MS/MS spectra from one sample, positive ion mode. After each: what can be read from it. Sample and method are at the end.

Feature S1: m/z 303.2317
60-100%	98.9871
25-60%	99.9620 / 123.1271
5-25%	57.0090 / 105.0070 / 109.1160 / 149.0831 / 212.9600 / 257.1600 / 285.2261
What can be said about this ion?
Ion formula probably C20H31O2+. Some main peaks are unassigned, so the spectrum may be mixed. Retention time: 58.0 min.

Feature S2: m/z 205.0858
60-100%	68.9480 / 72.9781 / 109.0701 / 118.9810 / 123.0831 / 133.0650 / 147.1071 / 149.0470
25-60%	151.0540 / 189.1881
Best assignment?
Ion formula probably C12H13O3+. Some main peaks are unassigned, so the spectrum may be mixed. Retention time: 58.0 min.

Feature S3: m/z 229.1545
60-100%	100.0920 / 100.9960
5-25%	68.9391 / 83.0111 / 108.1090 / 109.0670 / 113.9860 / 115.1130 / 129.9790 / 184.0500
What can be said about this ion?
Ion formula probably C11H21N2O3+. This scan alone may not settle the call. Some main peaks are unassigned, so the spectrum may be mixed. Retention time: 58.0 min.

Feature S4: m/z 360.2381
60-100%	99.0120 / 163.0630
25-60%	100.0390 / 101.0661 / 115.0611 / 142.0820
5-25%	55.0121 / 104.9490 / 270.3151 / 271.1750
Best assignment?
Ion formula probably C18H34NO6+. Some main peaks are unassigned, so the spectrum may be mixed. Retention time: 58.0 min.

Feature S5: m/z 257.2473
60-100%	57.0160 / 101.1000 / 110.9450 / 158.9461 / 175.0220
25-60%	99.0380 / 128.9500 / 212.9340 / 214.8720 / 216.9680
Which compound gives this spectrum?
Ion formula probably C16H33O2+. Some main peaks are unassigned, so the spectrum may be mixed. Retention time: 58.1 min.

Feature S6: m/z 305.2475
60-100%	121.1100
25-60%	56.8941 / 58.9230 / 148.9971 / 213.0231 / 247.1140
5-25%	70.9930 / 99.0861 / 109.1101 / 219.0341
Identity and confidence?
Ion formula probably C20H33O2+. Some main peaks are unassigned, so the spectrum may be mixed. Retention time: 58.1 min.

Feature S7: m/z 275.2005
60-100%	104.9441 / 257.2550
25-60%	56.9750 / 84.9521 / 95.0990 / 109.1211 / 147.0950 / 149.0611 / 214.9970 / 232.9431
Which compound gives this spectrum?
Ion formula probably C18H27O2+. Some main peaks are unassigned, so the spectrum may be mixed. Retention time: 58.1 min.

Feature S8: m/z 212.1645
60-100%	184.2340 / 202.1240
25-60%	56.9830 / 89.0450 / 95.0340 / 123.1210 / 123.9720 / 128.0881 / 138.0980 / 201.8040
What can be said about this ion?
Ion formula probably C12H22NO2+. Retention time: 58.1 min.

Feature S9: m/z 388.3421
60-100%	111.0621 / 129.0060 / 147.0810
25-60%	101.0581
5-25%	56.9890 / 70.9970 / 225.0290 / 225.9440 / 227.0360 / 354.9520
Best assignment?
Ion formula probably C22H46NO4+. Some main peaks are unassigned, so the spectrum may be mixed. Retention time: 58.2 min.

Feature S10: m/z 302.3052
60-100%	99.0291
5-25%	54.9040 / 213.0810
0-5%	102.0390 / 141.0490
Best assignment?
Ion formula probably C18H40NO2+. Some main peaks are unassigned, so the spectrum may be mixed. Retention time: 58.2 min.

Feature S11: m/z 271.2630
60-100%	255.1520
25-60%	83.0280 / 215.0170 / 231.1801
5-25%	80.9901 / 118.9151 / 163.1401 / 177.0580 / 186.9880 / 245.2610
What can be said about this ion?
Ion formula probably C17H35O2+. Some main peaks are unassigned, so the spectrum may be mixed. Retention time: 58.2 min.

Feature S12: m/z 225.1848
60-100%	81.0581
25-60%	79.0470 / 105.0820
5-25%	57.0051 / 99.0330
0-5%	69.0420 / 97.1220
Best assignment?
Composition C14H25O2+; not identified further. This scan alone may not settle the call. Retention time: 58.2 min.

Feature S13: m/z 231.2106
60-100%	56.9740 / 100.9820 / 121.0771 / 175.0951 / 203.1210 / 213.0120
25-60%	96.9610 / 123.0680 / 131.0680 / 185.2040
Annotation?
Mass differences fit CH2O2 to 185.2040. Formula: undetermined. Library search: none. Retention time: 58.2 min.

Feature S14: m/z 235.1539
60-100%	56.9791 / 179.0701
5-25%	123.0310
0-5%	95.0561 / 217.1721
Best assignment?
Composition C11H23O5+; not identified further. This scan alone may not settle the call. Retention time: 58.2 min.

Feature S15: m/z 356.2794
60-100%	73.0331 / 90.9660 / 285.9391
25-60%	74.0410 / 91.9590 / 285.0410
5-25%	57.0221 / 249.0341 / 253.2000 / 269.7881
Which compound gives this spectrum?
Ion formula probably C20H38NO4+. Some main peaks are unassigned, so the spectrum may be mixed. Retention time: 58.2 min.

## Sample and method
Organism: Homo sapiens
Acquired on: Orbitrap Eclipse
Material: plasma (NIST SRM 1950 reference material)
Method: MS/MS in quadrupole linear ion trap
Title: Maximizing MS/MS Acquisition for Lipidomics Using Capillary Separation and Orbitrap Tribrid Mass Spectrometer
